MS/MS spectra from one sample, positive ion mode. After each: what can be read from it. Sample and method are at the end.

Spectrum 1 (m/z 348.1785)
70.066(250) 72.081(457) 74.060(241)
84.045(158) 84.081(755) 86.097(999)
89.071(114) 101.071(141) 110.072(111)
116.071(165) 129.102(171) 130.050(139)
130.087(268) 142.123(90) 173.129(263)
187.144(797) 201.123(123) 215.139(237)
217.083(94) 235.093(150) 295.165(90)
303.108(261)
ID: Likely formula C14H25N3O7 ([M+H]+, ion C14H26N3O7+). A better scan would help confirm this. (p = 0.89). Retention time: 0.5 min.
Structure candidates for C14H25N3O7 [M+H]+, most likely first: 12% Leu-Ser-Glu, CC(C)CC(N)C(=O)NC(CO)C(=O)NC(CCC(=O)O)C(=O)O; 88% not listed
Peak formulas, by exact mass: m/z 70.066 C4H8N+; m/z 72.081 C4H10N+; m/z 74.060 C3H8NO+; m/z 84.045 C4H6NO+; m/z 84.081 C5H10N+; m/z 86.097 C5H12N+; m/z 89.071 C3H9N2O+; m/z 101.071 C4H9N2O+; m/z 110.072 C5H8N3+; m/z 116.071 C5H10NO2+; m/z 130.050 C5H8NO3+; m/z 142.123 C8H16NO+; m/z 173.129 C8H17N2O2+ (C6H9NO5 lost); m/z 187.144 C9H19N2O2+ (C5H7NO5 lost); m/z 201.123 C9H17N2O3+ (C5H9NO4 lost); m/z 215.139 C10H19N2O3+ (C4H7NO4 lost); m/z 217.083 C8H13N2O5+ (C6H13NO2 lost); m/z 235.093 C8H15N2O6+ (C6H11NO lost)

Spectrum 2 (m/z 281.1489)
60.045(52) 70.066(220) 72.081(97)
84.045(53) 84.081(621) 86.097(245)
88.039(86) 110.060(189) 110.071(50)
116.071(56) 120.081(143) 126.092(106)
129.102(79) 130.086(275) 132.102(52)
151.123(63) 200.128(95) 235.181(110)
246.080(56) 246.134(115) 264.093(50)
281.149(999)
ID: Likely formula C14H20N2O4 ([M+H]+, ion C14H21N2O4+). A better scan would help confirm this. (p = 0.74). Retention time: 0.5 min.
Structure candidates for C14H20N2O4 [M+H]+, most likely first: 18% Val-Tyr, CC(C)C(N)C(=O)NC(Cc1ccc(O)cc1)C(=O)O; 82% not listed
Peak formulas, by exact mass: m/z 60.045 C2H6NO+; m/z 70.066 C4H8N+; m/z 72.081 C4H10N+; m/z 84.045 C4H6NO+ (C10H15NO3 lost); m/z 84.081 C5H10N+ (C9H11NO4 lost); m/z 86.097 C5H12N+ (C9H9NO4 lost); m/z 88.039 C3H6NO2+ (C11H15NO2 lost); m/z 110.060 C6H8NO+ (C8H13NO3 lost); m/z 116.071 C5H10NO2+ (C9H11NO2 lost); m/z 126.092 C7H12NO+ (C7H9NO3 lost); m/z 132.102 C6H14NO2+ (C8H7NO2 lost); m/z 151.123 C9H15N2+ (C5H6O4 lost); m/z 200.128 C10H18NO3+ (C4H3NO lost); m/z 281.149 C14H21N2O4+ precursor

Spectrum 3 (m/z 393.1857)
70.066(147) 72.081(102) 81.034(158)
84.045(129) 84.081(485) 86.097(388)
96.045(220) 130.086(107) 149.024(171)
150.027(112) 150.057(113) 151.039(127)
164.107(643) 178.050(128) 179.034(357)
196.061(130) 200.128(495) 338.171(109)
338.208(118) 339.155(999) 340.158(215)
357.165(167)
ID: Likely formula C16H28N2O9 ([M+H]+, ion C16H29N2O9+). (p = 0.75). Retention time: 0.5 min.
Peak formulas, by exact mass: m/z 70.066 C4H8N+; m/z 72.081 C4H10N+; m/z 81.034 C5H5O+; m/z 84.045 C4H6NO+; m/z 84.081 C5H10N+; m/z 86.097 C5H12N+; m/z 96.045 C5H6NO+; m/z 149.024 C8H5O3+; m/z 151.039 C8H7O3+; m/z 164.107 C10H14NO+; m/z 178.050 C9H8NO3+; m/z 179.034 C9H7O4+; m/z 196.061 C9H10NO4+ (C7H19NO5 lost); m/z 200.128 C10H18NO3+ (C6H11NO6 lost); m/z 339.155 C16H23N2O6+ (3 H2O lost); m/z 357.165 C16H25N2O7+ (2 H2O lost)

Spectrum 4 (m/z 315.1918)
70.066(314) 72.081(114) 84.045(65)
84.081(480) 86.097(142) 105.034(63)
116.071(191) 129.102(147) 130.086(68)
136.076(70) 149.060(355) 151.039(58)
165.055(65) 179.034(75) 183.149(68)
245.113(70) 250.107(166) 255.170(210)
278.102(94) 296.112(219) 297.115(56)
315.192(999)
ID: Precursor loses C2H4O2 to 255.170, C5H8O4 to 183.149. Small ions: 116.071 C5H10NO2+, 86.097 C5H12N+, 84.081 C5H10N+, 84.045 C4H6NO+, 72.081 C4H10N+, 70.066 C4H8N+. Commonly read as 86.097 (leucine or isoleucine immonium), 84.081 (lysine or pipecolate immonium), 70.066 (proline immonium), though other structures fit. Formula candidates: C15H27N2O5+ 0.16. Retention time: 0.5 min.

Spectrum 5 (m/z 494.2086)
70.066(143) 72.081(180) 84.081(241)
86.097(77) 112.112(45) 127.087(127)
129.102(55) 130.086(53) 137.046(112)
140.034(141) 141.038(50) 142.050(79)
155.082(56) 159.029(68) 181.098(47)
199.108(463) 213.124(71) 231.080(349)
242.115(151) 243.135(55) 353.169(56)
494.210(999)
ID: Small ions: 142.050 C6H8NO3+, 140.034 C6H6NO3+, 112.112 C7H14N+, 86.097 C5H12N+, 84.081 C5H10N+, 72.081 C4H10N+, 70.066 C4H8N+. Commonly read as 86.097 (leucine or isoleucine immonium), 84.081 (lysine or pipecolate immonium), 70.066 (proline immonium), though other structures fit. Retention time: 0.4 min.

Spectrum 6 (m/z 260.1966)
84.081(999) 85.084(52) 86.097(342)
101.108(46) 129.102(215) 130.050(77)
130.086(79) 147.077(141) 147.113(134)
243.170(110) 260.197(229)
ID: Tentatively H-Lys-Leu-OH, CC(C)CC(NC(=O)C(N)CCCCN)C(=O)O or a related isomer (C12H25N3O3, [M+H]+). (p = 0.56). Retention time: 0.4 min.
Structure candidates for C12H25N3O3 [M+H]+, most likely first: 56% H-Lys-Leu-OH, CC(C)CC(NC(=O)C(N)CCCCN)C(=O)O; 4% Lysyl-Isoleucine, CCC(C)C(NC(=O)C(N)CCCCN)C(=O)O; 40% not listed
Peak formulas, by exact mass: m/z 84.081 C5H10N+ (C7H16N2O3 lost); m/z 86.097 C5H12N+ (C7H14N2O3 lost); m/z 101.108 C5H13N2+ (C7H13NO3 lost); m/z 130.050 C5H8NO3+ (C7H18N2 lost); m/z 147.077 C5H11N2O3+ (C7H15N lost); m/z 147.113 C6H15N2O2+ (C6H11NO lost); m/z 243.170 C12H23N2O3+ (NH3 lost); m/z 260.197 C12H26N3O3+ precursor

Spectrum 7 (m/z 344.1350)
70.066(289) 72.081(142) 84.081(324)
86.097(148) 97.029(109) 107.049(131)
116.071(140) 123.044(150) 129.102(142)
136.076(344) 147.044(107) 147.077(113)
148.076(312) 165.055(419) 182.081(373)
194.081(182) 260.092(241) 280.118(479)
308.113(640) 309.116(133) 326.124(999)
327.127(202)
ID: Likely N-Fructosyl tyrosine, O=C(O)C(Cc1ccc(O)cc1)NCC1(O)OC(CO)C(O)C1O or a close isomer (C15H21NO8, [M+H]+). (p = 0.79). Retention time: 0.4 min.
Structure candidates for C15H21NO8 [M+H]+, most likely first: 18% N-(1-deoxy-fructopyranos-1-yl)-tyrosine betaine, O=C(O)C(Cc1ccc(O)cc1)NCC1(O)OCC(O)C(O)C1O; 17% N-Fructosyl tyrosine, O=C(O)C(Cc1ccc(O)cc1)NCC1(O)OC(CO)C(O)C1O; 3% O=C(O)C(Cc1ccc(O)cc1)NCC(=O)C(O)C(O)C(O)CO; 62% not listed
Peak formulas, by exact mass: m/z 70.066 C4H8N+; m/z 72.081 C4H10N+; m/z 84.081 C5H10N+; m/z 86.097 C5H12N+; m/z 97.029 C5H5O2+; m/z 107.049 C7H7O+; m/z 116.071 C5H10NO2+; m/z 123.044 C7H7O2+; m/z 136.076 C8H10NO+; m/z 147.044 C9H7O2+ (C6H15NO6 lost); m/z 148.076 C9H10NO+ (C6H12O7 lost); m/z 165.055 C9H9O3+ (C6H13NO5 lost); m/z 182.081 C9H12NO3+ (C6H10O5 lost); m/z 194.081 C10H12NO3+ (C5H10O5 lost); m/z 260.092 C14H14NO4+ (CH8O4 lost); m/z 280.118 C14H18NO5+ (CH2O2 + H2O lost); m/z 308.113 C15H18NO6+ (2 H2O lost); m/z 326.124 C15H20NO7+ (H2O lost)

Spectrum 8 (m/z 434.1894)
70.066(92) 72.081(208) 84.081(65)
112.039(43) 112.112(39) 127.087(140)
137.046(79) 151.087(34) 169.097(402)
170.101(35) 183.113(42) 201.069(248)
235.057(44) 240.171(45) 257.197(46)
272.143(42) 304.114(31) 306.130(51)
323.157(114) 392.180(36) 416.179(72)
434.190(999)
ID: Likely formula C17H31N5O4S2 ([M+H]+, ion C17H32N5O4S2+). (p = 0.87). Retention time: 0.4 min.
Peak formulas, by exact mass: m/z 70.066 C4H8N+; m/z 72.081 C4H10N+; m/z 84.081 C5H10N+; m/z 112.039 C5H6NO2+; m/z 112.112 C7H14N+; m/z 127.087 C6H11N2O+; m/z 151.087 C8H11N2O+; m/z 169.097 C8H13N2O2+; m/z 183.113 C9H15N2O2+; m/z 240.171 C12H22N3O2+ (C5H10N2O2S2 lost); m/z 257.197 C12H25N4O2+ (C5H7NO2S2 lost); m/z 272.143 C12H22N3O2S+ (C5H10N2O2S lost); m/z 304.114 C12H22N3O2S2+ (C5H10N2O2 lost); m/z 306.130 C12H24N3O2S2+ (C5H8N2O2 lost); m/z 323.157 C12H27N4O2S2+ (C5H5NO2 lost); m/z 392.180 C15H30N5O3S2+ (C2H2O lost); m/z 416.179 C17H30N5O3S2+ (H2O lost); m/z 434.190 C17H32N5O4S2+ precursor

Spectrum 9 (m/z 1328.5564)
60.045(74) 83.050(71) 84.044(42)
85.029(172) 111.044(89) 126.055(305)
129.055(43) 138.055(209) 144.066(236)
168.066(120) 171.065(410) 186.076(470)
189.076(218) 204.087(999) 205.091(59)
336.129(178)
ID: Small ions: 144.066 C6H10NO3+, 85.029 C4H5O2+, 60.045 C2H6NO+. Retention time: 0.5 min.

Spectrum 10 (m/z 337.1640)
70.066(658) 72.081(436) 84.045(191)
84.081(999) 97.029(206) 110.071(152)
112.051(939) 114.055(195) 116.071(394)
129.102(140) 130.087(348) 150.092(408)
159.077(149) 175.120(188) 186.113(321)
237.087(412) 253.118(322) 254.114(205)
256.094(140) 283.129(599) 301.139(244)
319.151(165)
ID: Small ions: 116.071 C5H10NO2+, 114.055 C5H8NO2+, 84.081 C5H10N+, 84.045 C4H6NO+, 72.081 C4H10N+, 70.066 C4H8N+. Commonly read as 84.081 (lysine or pipecolate immonium), 84.045 (glutamate or glutamine fragment), 70.066 (proline immonium), though other structures fit. Retention time: 0.3 min.

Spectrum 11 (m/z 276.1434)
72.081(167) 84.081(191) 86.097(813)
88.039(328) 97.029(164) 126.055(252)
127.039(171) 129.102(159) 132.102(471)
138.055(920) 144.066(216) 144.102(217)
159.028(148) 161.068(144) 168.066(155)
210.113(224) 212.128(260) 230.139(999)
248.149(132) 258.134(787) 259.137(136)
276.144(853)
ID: Tentative composition C12H22NO6+. A better scan would help confirm this. (p = 0.77). Retention time: 0.4 min.
Peak formulas, by exact mass: m/z 72.081 C4H10N+; m/z 84.081 C5H10N+ (C7H12O6 lost); m/z 86.097 C5H12N+ (C7H10O6 lost); m/z 88.039 C3H6NO2+ (C9H16O4 lost); m/z 97.029 C5H5O2+ (C7H17NO4 lost); m/z 126.055 C6H8NO2+ (C6H14O4 lost); m/z 127.039 C6H7O3+ (C6H15NO3 lost); m/z 132.102 C6H14NO2+ (C6H8O4 lost); m/z 138.055 C7H8NO2+ (C5H14O4 lost); m/z 144.066 C6H10NO3+ (C6H12O3 lost); m/z 144.102 C7H14NO2+ (C5H8O4 lost); m/z 210.113 C11H16NO3+ (CH6O3 lost); m/z 212.128 C11H18NO3+ (CH2O2 + H2O lost); m/z 230.139 C11H20NO4+ (CH2O2 lost); m/z 248.149 C11H22NO5+ (CO lost); m/z 258.134 C12H20NO5+ (H2O lost); m/z 276.144 C12H22NO6+ precursor

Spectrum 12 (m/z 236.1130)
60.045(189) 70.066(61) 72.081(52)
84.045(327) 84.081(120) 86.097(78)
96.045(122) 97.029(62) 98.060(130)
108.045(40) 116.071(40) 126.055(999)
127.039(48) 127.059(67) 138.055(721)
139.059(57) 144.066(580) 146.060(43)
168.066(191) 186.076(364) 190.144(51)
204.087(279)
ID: Likely Methyl 2-acetamido-2-deoxy-glucopyranoside, COC1OC(CO)C(O)C(O)C1NC(C)=O or a close isomer (C9H17NO6, [M+H]+). (p = 0.83). Retention time: 0.4 min.
Structure candidates for C9H17NO6 [M+H]+, most likely first: 29% Methyl 2-acetamido-2-deoxy-glucopyranoside, COC1OC(CO)C(O)C(O)C1NC(C)=O; 4% COC1OC(CO)C(O)C(NC(C)=O)C1O; 3% COC1OC(C(O)CO)C(O)C1NC(C)=O; 64% not listed
Peak formulas, by exact mass: m/z 60.045 C2H6NO+ (C7H12O5 lost); m/z 70.066 C4H8N+ (C5H10O6 lost); m/z 72.081 C4H10N+ (C5H8O6 lost); m/z 84.045 C4H6NO+ (C5H12O5 lost); m/z 84.081 C5H10N+ (C4H8O6 lost); m/z 86.097 C5H12N+ (C4H6O6 lost); m/z 96.045 C5H6NO+ (C4H12O5 lost); m/z 97.029 C5H5O2+ (C4H13NO4 lost); m/z 98.060 C5H8NO+ (C4H10O5 lost); m/z 108.045 C6H6NO+ (C3H12O5 lost); m/z 116.071 C5H10NO2+ (C4H8O4 lost); m/z 126.055 C6H8NO2+ (C3H10O4 lost); m/z 127.039 C6H7O3+ (C3H11NO3 lost); m/z 138.055 C7H8NO2+ (C2H10O4 lost); m/z 144.066 C6H10NO3+ (C3H8O3 lost); m/z 146.060 C9H8NO+ (H10O5 lost); m/z 168.066 C8H10NO3+ (CH8O3 lost); m/z 186.076 C8H12NO4+ (CH6O2 lost); m/z 204.087 C8H14NO5+ (CH4O lost)

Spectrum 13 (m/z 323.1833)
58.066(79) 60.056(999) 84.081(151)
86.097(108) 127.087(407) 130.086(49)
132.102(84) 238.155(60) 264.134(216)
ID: Tentative composition C14H23N6O3+. (p = 0.58). Retention time: 0.4 min.
Peak formulas, by exact mass: m/z 58.066 C3H8N+; m/z 84.081 C5H10N+; m/z 86.097 C5H12N+; m/z 127.087 C6H11N2O+ (C8H12N4O2 lost); m/z 132.102 C6H14NO2+ (C8H9N5O lost); m/z 238.155 C12H20N3O2+ (C2H3N3O lost); m/z 264.134 C13H18N3O3+ (CH5N3 lost)

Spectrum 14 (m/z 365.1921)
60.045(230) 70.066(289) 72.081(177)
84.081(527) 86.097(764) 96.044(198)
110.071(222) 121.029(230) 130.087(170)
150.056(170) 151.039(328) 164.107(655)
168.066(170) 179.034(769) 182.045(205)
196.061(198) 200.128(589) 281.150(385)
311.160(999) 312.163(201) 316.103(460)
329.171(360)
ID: Likely formula C15H28N2O8 ([M+H]+, ion C15H29N2O8+). (p = 0.73). Retention time: 0.5 min.
Peak formulas, by exact mass: m/z 60.045 C2H6NO+; m/z 70.066 C4H8N+; m/z 72.081 C4H10N+; m/z 84.081 C5H10N+; m/z 86.097 C5H12N+; m/z 96.044 C5H6NO+; m/z 121.029 C7H5O2+; m/z 150.056 C8H8NO2+; m/z 151.039 C8H7O3+; m/z 164.107 C10H14NO+; m/z 168.066 C8H10NO3+ (C7H19NO5 lost); m/z 179.034 C9H7O4+ (C6H22N2O4 lost); m/z 182.045 C8H8NO4+ (C7H21NO4 lost); m/z 196.061 C9H10NO4+ (C6H19NO4 lost); m/z 200.128 C10H18NO3+ (C5H11NO5 lost); m/z 281.150 C14H21N2O4+ (CH8O4 lost); m/z 311.160 C15H23N2O5+ (3 H2O lost); m/z 329.171 C15H25N2O6+ (2 H2O lost)

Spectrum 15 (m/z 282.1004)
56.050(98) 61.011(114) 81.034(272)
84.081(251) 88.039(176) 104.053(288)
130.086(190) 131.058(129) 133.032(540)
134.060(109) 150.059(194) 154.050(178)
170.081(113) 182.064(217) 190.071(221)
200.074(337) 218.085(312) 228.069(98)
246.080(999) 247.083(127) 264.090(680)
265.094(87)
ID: Likely formula C10H19NO6S ([M+H]+, ion C10H20NO6S+). (p = 0.86). Retention time: 0.4 min.
Structure candidates for C10H19NO6S [M+H]+, most likely first: 12% CSCCC(NCC(=O)C(O)C(O)CO)C(=O)O; 88% not listed
Peak formulas, by exact mass: m/z 56.050 C3H6N+; m/z 61.011 C2H5S+; m/z 81.034 C5H5O+; m/z 84.081 C5H10N+ (C5H10O6S lost); m/z 88.039 C3H6NO2+ (C7H14O4S lost); m/z 104.053 C4H10NS+ (C6H10O6 lost); m/z 133.032 C5H9O2S+ (C5H11NO4 lost); m/z 134.060 C8H8NO+ (C2H12O5S lost); m/z 150.059 C5H12NO2S+ (C5H8O4 lost); m/z 154.050 C7H8NO3+ (C3H12O3S lost); m/z 170.081 C8H12NO3+ (C2H8O3S lost); m/z 182.064 C9H12NOS+ (CH8O5 lost); m/z 190.071 C7H12NO5+ (C3H8OS lost); m/z 200.074 C9H14NO2S+ (CH6O4 lost); m/z 218.085 C9H16NO3S+ (CH2O2 + H2O lost); m/z 228.069 C10H14NO3S+ (3 H2O lost); m/z 246.080 C10H16NO4S+ (2 H2O lost); m/z 264.090 C10H18NO5S+ (H2O lost)

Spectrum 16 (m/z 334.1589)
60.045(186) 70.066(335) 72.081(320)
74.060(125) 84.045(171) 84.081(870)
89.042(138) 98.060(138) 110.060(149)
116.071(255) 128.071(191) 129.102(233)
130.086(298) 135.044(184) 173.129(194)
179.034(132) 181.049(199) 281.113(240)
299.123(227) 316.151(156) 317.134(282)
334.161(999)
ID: Tentative composition C13H24N3O7+. A better scan would help confirm this. (p = 0.72). Retention time: 0.3 min.
Peak formulas, by exact mass: m/z 60.045 C2H6NO+; m/z 70.066 C4H8N+; m/z 72.081 C4H10N+; m/z 74.060 C3H8NO+; m/z 84.045 C4H6NO+; m/z 84.081 C5H10N+; m/z 98.060 C5H8NO+; m/z 110.060 C6H8NO+; m/z 116.071 C5H10NO2+; m/z 128.071 C6H10NO2+; m/z 135.044 C8H7O2+ (C5H17N3O5 lost); m/z 173.129 C8H17N2O2+ (C5H7NO5 lost); m/z 179.034 C9H7O4+ (C4H17N3O3 lost); m/z 181.049 C9H9O4+ (C4H15N3O3 lost); m/z 281.113 C13H17N2O5+ (2 H2O + NH3 lost); m/z 299.123 C13H19N2O6+ (H2O + NH3 lost); m/z 316.151 C13H22N3O6+ (H2O lost); m/z 317.134 C13H21N2O7+ (NH3 lost); m/z 334.161 C13H24N3O7+ precursor

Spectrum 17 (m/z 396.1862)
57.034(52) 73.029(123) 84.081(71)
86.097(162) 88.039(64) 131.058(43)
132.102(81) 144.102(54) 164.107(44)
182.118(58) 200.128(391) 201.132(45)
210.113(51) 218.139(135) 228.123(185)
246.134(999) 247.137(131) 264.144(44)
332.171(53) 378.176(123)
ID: Likely formula C16H29NO10 ([M+H]+, ion C16H30NO10+). (p = 0.79). Retention time: 0.4 min.
Peak formulas, by exact mass: m/z 57.034 C3H5O+; m/z 73.029 C3H5O2+; m/z 84.081 C5H10N+; m/z 86.097 C5H12N+; m/z 88.039 C3H6NO2+; m/z 132.102 C6H14NO2+; m/z 144.102 C7H14NO2+; m/z 164.107 C10H14NO+; m/z 182.118 C10H16NO2+; m/z 200.128 C10H18NO3+ (C6H12O7 lost); m/z 210.113 C11H16NO3+ (C5H14O7 lost); m/z 218.139 C10H20NO4+ (C6H10O6 lost); m/z 228.123 C11H18NO4+ (C5H12O6 lost); m/z 246.134 C11H20NO5+ (C5H10O5 lost); m/z 264.144 C11H22NO6+ (C5H8O4 lost); m/z 332.171 C15H26NO7+ (CH2O2 + H2O lost); m/z 378.176 C16H28NO9+ (H2O lost)

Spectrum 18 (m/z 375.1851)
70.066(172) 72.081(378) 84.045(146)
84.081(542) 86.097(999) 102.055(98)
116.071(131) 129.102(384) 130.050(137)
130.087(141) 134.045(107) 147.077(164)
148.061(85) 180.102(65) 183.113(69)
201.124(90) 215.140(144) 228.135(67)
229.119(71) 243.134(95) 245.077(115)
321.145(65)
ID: Tentatively Ile-Glu-Asn, CCC(C)C(N)C(=O)NC(CCC(=O)O)C(=O)NC(CC(N)=O)C(=O)O or a related isomer (C15H26N4O7, [M+H]+). (p = 0.50). Retention time: 0.5 min.
Peak formulas, by exact mass: m/z 70.066 C4H8N+; m/z 72.081 C4H10N+; m/z 84.045 C4H6NO+; m/z 84.081 C5H10N+; m/z 86.097 C5H12N+; m/z 102.055 C4H8NO2+; m/z 116.071 C5H10NO2+; m/z 130.050 C5H8NO3+; m/z 134.045 C4H8NO4+; m/z 147.077 C5H11N2O3+; m/z 148.061 C5H10NO4+; m/z 180.102 C10H14NO2+ (C5H13N3O5 lost); m/z 183.113 C9H15N2O2+ (C6H12N2O5 lost); m/z 201.124 C9H17N2O3+ (C6H10N2O4 lost); m/z 215.140 C10H19N2O3+ (C5H8N2O4 lost); m/z 228.135 C10H18N3O3+ (C5H9NO4 lost); m/z 229.119 C10H17N2O4+ (C5H10N2O3 lost); m/z 243.134 C11H19N2O4+ (C4H8N2O3 lost); m/z 245.077 C9H13N2O6+ (C6H14N2O lost)

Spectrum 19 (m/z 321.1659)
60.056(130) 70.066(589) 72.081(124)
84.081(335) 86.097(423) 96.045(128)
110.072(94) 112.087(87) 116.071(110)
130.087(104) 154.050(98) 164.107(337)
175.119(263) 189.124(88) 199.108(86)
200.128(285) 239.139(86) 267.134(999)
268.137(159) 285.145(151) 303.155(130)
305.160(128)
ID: Likely formula C13H24N2O7 ([M+H]+, ion C13H25N2O7+). A better scan would help confirm this. (p = 0.86). Retention time: 0.5 min.
Peak formulas, by exact mass: m/z 70.066 C4H8N+; m/z 72.081 C4H10N+; m/z 84.081 C5H10N+; m/z 86.097 C5H12N+; m/z 96.045 C5H6NO+; m/z 116.071 C5H10NO2+; m/z 154.050 C7H8NO3+ (C6H17NO4 lost); m/z 164.107 C10H14NO+ (C3H11NO6 lost); m/z 189.124 C8H17N2O3+ (C5H8O4 lost); m/z 199.108 C9H15N2O3+ (C4H10O4 lost); m/z 200.128 C10H18NO3+ (C3H7NO4 lost); m/z 239.139 C12H19N2O3+ (CH6O4 lost); m/z 267.134 C13H19N2O4+ (3 H2O lost); m/z 285.145 C13H21N2O5+ (2 H2O lost); m/z 303.155 C13H23N2O6+ (H2O lost)

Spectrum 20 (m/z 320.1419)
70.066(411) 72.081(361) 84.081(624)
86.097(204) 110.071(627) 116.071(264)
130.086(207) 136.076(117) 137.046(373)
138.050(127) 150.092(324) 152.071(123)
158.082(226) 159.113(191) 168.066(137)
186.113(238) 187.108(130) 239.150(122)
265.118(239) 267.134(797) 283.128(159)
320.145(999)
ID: Small ions: 116.071 C5H10NO2+, 86.097 C5H12N+, 84.081 C5H10N+, 72.081 C4H10N+, 70.066 C4H8N+. Commonly read as 86.097 (leucine or isoleucine immonium), 84.081 (lysine or pipecolate immonium), 70.066 (proline immonium), though other structures fit. Retention time: 0.4 min.

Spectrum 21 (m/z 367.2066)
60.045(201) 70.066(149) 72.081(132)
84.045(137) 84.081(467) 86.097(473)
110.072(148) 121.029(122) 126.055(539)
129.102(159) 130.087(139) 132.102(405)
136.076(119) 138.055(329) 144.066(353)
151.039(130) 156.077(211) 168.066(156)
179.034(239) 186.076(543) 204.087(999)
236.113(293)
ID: Small ions: 144.066 C6H10NO3+, 86.097 C5H12N+, 84.081 C5H10N+, 84.045 C4H6NO+, 72.081 C4H10N+, 70.066 C4H8N+, 60.045 C2H6NO+. Commonly read as 86.097 (leucine or isoleucine immonium), 84.081 (lysine or pipecolate immonium), though other structures fit. Formula candidates: C15H31N2O8+ 0.10. Retention time: 0.4 min.

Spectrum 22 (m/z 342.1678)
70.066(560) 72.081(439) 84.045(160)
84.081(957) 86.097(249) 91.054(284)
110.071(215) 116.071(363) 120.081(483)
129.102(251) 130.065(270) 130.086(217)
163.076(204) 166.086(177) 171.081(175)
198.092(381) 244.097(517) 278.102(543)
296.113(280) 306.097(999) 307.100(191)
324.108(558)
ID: Small ions: 130.065 C9H8N+, 116.071 C5H10NO2+, 91.054 C7H7+, 86.097 C5H12N+, 84.081 C5H10N+, 84.045 C4H6NO+, 72.081 C4H10N+, 70.066 C4H8N+. Commonly read as 130.065 (indole methylene), 91.054 (benzyl or tropylium), 86.097 (leucine or isoleucine immonium), though other structures fit. Retention time: 0.5 min.

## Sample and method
Source: Mus musculus
Mass spectrometer: Q Exactive
Material: feces
Method: C18 UHPLC, Q Exactive, positive mode
Strain: C57BL/6N
Study: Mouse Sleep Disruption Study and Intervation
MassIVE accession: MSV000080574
